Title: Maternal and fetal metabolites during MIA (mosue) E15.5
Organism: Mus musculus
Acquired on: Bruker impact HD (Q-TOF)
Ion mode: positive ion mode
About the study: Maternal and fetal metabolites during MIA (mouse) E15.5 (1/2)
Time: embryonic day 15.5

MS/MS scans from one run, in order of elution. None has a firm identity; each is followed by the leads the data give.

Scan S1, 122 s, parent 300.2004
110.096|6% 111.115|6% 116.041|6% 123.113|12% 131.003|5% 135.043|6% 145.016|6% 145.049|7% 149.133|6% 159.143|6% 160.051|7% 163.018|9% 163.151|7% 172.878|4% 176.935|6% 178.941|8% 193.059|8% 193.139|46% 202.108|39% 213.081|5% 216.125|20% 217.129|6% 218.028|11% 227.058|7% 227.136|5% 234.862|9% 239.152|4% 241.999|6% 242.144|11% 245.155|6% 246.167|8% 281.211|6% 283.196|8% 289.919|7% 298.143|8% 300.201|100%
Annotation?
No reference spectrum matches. No formula scored well. Precursor loses 3 H2O to 246.167.

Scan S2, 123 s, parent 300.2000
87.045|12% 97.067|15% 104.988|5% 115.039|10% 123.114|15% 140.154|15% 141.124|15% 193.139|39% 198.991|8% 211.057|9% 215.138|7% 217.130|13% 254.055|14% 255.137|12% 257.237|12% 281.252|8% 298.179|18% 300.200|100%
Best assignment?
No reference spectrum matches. No formula scored well.

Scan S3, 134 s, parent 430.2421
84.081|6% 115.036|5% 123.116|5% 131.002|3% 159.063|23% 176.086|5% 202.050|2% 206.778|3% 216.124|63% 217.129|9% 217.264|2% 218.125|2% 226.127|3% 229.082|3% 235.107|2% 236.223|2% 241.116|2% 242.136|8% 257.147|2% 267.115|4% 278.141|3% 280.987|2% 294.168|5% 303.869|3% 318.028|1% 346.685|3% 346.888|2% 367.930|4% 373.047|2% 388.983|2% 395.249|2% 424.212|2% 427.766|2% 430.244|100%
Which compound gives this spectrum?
Tentative composition C21H36NO8+. A better scan would help confirm this.

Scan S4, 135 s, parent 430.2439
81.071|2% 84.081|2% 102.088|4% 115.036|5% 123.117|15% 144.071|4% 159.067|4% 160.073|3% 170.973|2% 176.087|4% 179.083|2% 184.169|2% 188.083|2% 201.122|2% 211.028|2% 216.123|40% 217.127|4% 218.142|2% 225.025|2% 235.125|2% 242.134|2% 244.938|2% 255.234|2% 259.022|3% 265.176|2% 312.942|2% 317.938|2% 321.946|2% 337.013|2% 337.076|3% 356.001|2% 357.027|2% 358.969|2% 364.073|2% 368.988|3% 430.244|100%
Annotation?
Tentatively COC(=O)CCC(=O)OCCN1C(C)(C)CC(OC(=O)CCC(=O)OC)CC1(C)C (C21H35NO8, [M+H]+). A better scan would help confirm this.
Peak formulas, by exact mass: m/z 430.244 C21H36NO8+ (precursor) | m/z 216.123 C10H18NO4+ | m/z 184.169 C11H22NO+ | m/z 159.067 C10H9NO+• | m/z 84.081 C5H10N+
Ranked candidates for C21H35NO8 [M+H]+: 60% COC(=O)CCC(=O)OCCN1C(C)(C)CC(OC(=O)CCC(=O)OC)CC1(C)C | 40% other

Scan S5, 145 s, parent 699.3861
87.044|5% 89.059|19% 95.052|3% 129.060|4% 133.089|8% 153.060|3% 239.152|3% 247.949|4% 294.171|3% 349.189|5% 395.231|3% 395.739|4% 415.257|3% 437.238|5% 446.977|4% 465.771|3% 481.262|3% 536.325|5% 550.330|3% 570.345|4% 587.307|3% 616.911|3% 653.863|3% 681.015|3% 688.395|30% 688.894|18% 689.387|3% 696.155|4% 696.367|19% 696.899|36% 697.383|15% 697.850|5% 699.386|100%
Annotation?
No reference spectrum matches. No formula scored well. Precursor loses C5H7NO3 to 570.345.

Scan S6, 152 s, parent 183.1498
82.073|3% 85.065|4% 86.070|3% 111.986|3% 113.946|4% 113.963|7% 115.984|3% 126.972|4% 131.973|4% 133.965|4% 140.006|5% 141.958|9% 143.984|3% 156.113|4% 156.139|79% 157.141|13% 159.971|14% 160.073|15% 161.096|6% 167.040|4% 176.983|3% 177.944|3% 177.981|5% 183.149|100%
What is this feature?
Likely formula C10H18N2O ([M+H]+, ion C10H19N2O+). A better scan would help confirm this.
Peak formulas, by exact mass: m/z 183.149 C10H19N2O+ (precursor) | m/z 156.139 C9H18NO+ | m/z 85.065 C5H9O+

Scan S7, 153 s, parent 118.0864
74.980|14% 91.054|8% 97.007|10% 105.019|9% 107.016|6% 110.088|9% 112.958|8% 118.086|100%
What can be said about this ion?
Tentative composition C5H12NO2+.

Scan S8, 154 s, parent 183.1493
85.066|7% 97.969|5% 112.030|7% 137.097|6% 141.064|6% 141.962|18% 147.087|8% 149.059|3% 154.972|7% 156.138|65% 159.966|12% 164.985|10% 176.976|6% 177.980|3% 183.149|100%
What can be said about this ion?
Ion formula C10H19N2O+; adduct and structure open. A better scan would help confirm this.

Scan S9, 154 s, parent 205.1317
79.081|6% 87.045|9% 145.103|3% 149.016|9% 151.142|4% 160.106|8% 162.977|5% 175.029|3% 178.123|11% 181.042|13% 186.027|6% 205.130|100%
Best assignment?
Tentative composition C10H18N2NaO+. Another ion of the same compound would help confirm this.

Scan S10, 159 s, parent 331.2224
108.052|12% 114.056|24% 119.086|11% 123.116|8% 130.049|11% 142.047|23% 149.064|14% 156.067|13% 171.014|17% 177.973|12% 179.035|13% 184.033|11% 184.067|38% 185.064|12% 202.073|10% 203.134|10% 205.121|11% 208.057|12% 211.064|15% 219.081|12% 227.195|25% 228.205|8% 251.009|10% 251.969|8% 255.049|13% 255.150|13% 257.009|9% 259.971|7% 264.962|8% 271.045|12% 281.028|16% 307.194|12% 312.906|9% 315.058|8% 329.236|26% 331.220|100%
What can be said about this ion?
Ion formula C16H31N2O5+; adduct and structure open. A better scan would help confirm this. Much of the strong signal is not assigned to this ion.

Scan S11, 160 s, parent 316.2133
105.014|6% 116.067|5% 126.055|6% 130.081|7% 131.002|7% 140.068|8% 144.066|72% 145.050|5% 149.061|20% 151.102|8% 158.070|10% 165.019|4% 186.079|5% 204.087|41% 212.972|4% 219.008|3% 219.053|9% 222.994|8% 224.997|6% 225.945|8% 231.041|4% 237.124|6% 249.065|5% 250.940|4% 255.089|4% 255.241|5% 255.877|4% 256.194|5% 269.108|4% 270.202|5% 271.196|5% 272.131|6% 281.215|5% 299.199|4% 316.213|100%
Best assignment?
Tentative composition C16H30NO5+.
Peak formulas, by exact mass: m/z 316.213 C16H30NO5+ (precursor) | m/z 204.087 C8H14NO5+ | m/z 145.050 C6H9O4+ | m/z 144.066 C6H10NO3+ | m/z 126.055 C6H8NO2+

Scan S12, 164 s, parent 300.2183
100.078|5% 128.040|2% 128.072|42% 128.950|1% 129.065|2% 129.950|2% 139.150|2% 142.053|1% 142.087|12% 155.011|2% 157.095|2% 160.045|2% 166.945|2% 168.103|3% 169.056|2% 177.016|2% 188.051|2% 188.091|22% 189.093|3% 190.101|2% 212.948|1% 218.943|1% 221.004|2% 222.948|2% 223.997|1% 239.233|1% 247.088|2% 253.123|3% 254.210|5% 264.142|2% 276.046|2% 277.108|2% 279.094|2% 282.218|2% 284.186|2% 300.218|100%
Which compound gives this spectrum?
Tentative composition C16H30NO4+. A better scan would help confirm this.

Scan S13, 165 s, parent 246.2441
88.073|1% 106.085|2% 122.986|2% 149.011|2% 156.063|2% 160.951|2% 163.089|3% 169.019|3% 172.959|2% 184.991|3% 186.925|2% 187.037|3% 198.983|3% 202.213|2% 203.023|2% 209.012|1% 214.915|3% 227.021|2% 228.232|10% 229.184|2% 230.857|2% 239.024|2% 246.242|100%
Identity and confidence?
Tentative composition C14H32NO2+. A better scan would help confirm this.

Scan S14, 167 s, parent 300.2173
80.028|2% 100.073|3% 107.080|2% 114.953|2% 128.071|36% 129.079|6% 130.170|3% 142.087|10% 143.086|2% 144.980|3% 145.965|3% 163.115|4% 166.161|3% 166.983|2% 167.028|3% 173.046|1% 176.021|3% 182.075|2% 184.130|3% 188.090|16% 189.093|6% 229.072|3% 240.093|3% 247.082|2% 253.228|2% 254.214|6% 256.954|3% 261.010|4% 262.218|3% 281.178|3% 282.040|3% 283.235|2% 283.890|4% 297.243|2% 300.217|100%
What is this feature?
Likely formula C16H29NO4 ([M+H]+, ion C16H30NO4+).
Peak formulas, by exact mass: m/z 300.217 C16H30NO4+ (precursor) | m/z 188.090 C8H14NO4+ | m/z 143.086 C11H11+ | m/z 128.071 C6H10NO2+
Ranked candidates for C16H29NO4 [M+H]+: 7% 4-(2-ethylhexoxy)-4-oxo-2-pyrrolidin-1-ylbutanoic acid, CCCCC(CC)COC(=O)CC(C(=O)O)N1CCCC1 | 6% 4-octan-3-yloxy-4-oxo-3-pyrrolidin-1-ylbutanoic acid, CCCCCC(CC)OC(=O)C(CC(=O)O)N1CCCC1 | 87% other

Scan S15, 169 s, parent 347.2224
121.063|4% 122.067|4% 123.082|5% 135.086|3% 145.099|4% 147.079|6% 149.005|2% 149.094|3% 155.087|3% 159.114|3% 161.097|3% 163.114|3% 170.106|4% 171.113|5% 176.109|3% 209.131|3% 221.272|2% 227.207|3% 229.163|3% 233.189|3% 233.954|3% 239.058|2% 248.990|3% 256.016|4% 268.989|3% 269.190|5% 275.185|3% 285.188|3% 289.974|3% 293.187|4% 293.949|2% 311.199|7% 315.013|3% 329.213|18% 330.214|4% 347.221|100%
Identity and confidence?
Likely formula C21H30O4 ([M+H]+, ion C21H31O4+).

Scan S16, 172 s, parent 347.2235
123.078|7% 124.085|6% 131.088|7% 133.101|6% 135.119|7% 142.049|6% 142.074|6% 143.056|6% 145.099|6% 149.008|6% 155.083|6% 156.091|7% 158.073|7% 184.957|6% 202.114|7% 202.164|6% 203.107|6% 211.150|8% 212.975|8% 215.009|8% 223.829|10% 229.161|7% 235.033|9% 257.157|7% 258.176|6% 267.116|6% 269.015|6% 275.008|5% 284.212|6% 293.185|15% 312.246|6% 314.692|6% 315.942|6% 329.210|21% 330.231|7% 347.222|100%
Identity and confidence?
Ion formula C21H31O4+; adduct and structure open. A better scan would help confirm this.
